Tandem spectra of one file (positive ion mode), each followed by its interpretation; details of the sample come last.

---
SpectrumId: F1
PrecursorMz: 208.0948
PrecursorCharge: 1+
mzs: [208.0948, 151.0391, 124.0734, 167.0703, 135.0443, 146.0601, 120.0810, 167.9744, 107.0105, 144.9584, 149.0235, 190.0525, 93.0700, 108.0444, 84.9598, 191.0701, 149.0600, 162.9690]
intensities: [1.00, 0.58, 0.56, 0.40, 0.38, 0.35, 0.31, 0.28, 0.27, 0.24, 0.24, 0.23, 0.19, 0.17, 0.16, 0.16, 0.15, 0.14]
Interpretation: Ion C9H15NNaO3+, likely [M+Na]+ of C9H15NO3; structure open. Another ion of the same compound would help confirm this. (p = 0.83). Retention time: 0.6 min.
Annotated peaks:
- 208.0948 C9H15NNaO3+ precursor
- 167.0703 C9H11O3+ (loss of H4NNa)
- 149.0600 C9H9O2+ (loss of H6NNaO)
- 135.0443 C8H7O2+ (loss of CH8NNaO)
- 124.0734 C5H11NNaO+ (loss of C4H4O2)
- 120.0810 C8H10N+ (loss of CH5NaO3)
- 108.0444 C6H6NO+ (loss of C3H9NaO2)
- 107.0105 C4H4NaO2+ (loss of C5H11NO)
- 93.0700 C7H9+ (loss of C2H6NNaO3)

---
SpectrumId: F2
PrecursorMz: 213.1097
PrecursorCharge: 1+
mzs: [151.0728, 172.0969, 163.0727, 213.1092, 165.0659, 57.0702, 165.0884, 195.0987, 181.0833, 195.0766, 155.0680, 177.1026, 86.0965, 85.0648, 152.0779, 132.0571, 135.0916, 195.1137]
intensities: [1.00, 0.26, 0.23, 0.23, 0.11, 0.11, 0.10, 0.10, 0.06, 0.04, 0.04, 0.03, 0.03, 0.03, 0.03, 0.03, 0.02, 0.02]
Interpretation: Fragments with one fitting formula: 172.0969 C8H14NO3+, 57.0702 C4H9+. Formula candidates: C9H18NaO4+ 0.12. Retention time: 0.6 min.

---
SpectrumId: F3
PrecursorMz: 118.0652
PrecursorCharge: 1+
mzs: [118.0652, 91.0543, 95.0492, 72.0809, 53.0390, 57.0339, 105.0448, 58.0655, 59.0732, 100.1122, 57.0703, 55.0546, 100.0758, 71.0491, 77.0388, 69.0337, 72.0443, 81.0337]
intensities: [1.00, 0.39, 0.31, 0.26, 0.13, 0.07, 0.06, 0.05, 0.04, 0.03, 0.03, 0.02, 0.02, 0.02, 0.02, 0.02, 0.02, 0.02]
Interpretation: Tentative composition C8H8N+. Retention time: 0.5 min.

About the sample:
Organism: Alternaria
Mass spectrometer: Q Exactive
Preparation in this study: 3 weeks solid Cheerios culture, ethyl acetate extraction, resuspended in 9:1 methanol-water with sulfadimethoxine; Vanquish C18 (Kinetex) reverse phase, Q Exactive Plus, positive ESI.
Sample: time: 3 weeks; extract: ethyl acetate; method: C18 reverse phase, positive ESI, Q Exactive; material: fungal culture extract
Study: Chemical and Genetic Fungal Diversity
